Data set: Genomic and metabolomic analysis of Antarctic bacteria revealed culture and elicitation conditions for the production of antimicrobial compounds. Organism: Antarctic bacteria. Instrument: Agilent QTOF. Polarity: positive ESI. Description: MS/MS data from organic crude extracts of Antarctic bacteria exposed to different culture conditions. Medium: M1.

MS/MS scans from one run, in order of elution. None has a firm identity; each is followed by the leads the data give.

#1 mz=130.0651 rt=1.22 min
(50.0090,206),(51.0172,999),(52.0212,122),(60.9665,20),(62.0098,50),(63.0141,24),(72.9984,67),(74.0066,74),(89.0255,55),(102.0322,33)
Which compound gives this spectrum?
Tentative composition C9H8N+. Some main peaks are unassigned, so the spectrum may be mixed.

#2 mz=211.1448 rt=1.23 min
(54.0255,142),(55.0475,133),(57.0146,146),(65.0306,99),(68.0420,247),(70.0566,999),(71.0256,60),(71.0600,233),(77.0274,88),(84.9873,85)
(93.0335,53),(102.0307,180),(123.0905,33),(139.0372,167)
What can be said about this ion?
Tentative composition C11H19N2O2+. This scan alone may not settle the call. Some main peaks are unassigned, so the spectrum may be mixed.

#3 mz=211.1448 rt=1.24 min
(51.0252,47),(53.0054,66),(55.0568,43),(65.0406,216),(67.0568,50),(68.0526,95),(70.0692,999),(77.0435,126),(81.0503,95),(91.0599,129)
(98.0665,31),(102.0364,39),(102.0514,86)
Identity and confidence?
The ion is C11H19N2O2+. This scan alone may not settle the call. Some main peaks are unassigned, so the spectrum may be mixed.

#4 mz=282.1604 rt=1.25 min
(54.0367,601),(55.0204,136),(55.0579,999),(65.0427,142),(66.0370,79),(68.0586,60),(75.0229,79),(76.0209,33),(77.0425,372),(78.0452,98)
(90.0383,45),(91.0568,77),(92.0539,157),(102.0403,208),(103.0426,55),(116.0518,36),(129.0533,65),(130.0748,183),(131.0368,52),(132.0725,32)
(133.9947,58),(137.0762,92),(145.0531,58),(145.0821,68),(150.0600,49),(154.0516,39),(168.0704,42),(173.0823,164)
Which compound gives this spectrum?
The ion is C17H20N3O+. This scan alone may not settle the call. Some main peaks are unassigned, so the spectrum may be mixed.

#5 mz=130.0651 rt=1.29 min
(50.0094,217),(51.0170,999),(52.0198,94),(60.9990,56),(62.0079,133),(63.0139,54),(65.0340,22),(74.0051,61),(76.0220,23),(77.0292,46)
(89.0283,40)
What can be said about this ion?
Tentative composition C9H8N+. Some main peaks are unassigned, so the spectrum may be mixed.

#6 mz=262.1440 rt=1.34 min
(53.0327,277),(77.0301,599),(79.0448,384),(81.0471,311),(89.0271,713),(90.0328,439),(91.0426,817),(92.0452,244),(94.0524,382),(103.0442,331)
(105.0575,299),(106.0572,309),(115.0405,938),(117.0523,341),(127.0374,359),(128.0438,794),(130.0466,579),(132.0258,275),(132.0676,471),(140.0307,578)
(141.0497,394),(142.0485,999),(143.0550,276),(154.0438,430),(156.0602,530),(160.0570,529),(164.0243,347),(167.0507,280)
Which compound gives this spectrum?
Tentative composition C15H20NO3+. This scan alone may not settle the call. Some main peaks are unassigned, so the spectrum may be mixed.

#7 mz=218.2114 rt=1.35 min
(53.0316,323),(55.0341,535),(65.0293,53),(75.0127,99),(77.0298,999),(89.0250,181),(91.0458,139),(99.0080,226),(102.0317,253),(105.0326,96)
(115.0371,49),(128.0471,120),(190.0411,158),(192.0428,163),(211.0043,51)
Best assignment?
Tentative composition C12H28NO2+. This scan alone may not settle the call. Some main peaks are unassigned, so the spectrum may be mixed.

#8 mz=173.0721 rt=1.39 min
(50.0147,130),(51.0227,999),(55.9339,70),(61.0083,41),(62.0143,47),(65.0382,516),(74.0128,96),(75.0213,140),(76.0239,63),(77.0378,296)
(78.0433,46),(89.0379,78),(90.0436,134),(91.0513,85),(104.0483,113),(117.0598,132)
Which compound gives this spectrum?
Likely formula C10H8N2O ([M+H]+, ion C10H9N2O+). Confidence 0.74.
Peak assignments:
- 104.0483 C7H6N+ (C3H3NO lost)
- 89.0379 C7H5+ (C3H4N2O lost)
- 77.0378 C6H5+ (C4H4N2O lost)
- 65.0382 C5H5+
- 51.0227 C4H3+

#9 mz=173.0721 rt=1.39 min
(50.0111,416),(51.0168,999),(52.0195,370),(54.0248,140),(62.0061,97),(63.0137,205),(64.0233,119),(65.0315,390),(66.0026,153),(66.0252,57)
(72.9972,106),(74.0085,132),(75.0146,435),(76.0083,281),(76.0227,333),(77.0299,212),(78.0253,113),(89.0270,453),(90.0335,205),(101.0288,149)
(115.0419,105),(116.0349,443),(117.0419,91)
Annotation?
Tentative composition C10H9N2O+. This scan alone may not settle the call. Some main peaks are unassigned, so the spectrum may be mixed.

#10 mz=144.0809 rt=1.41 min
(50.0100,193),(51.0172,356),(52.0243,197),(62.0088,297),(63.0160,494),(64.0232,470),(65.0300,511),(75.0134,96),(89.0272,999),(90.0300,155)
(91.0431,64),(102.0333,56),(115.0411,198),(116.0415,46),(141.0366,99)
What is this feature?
The ion is C10H10N+. This scan alone may not settle the call. Some main peaks are unassigned, so the spectrum may be mixed.

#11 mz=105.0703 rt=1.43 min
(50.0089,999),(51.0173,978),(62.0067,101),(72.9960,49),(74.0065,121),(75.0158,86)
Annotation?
The ion is C8H9+. Some main peaks are unassigned, so the spectrum may be mixed.

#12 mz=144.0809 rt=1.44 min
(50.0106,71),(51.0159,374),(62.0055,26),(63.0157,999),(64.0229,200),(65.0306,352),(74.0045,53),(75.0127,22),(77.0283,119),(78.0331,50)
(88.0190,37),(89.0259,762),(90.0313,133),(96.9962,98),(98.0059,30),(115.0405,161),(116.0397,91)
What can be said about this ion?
The ion is C10H10N+. This scan alone may not settle the call. Some main peaks are unassigned, so the spectrum may be mixed.

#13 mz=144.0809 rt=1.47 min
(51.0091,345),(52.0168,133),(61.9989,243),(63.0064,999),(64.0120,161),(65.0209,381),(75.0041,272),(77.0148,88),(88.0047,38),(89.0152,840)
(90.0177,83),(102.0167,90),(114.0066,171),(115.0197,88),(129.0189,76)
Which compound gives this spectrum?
The ion is C10H10N+. This scan alone may not settle the call. Some main peaks are unassigned, so the spectrum may be mixed.

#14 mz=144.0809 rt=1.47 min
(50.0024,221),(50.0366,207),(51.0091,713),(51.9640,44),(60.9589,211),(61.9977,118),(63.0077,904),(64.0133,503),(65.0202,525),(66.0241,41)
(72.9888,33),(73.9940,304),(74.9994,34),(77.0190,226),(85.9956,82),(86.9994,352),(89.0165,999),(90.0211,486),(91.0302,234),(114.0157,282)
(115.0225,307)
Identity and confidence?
The ion is C10H10N+. This scan alone may not settle the call. Some main peaks are unassigned, so the spectrum may be mixed.

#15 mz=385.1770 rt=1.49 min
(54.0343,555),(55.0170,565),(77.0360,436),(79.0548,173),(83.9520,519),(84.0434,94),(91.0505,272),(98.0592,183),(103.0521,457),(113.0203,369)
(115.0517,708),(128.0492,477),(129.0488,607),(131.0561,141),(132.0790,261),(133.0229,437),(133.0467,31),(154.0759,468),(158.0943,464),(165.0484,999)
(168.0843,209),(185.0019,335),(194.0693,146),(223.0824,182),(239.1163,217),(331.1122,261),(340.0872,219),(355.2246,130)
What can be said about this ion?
Fragments with one fitting formula: 128.0492 C9H6N+, 79.0548 C6H7+, 55.0170 C3H3O+, 54.0343 C3H4N+.
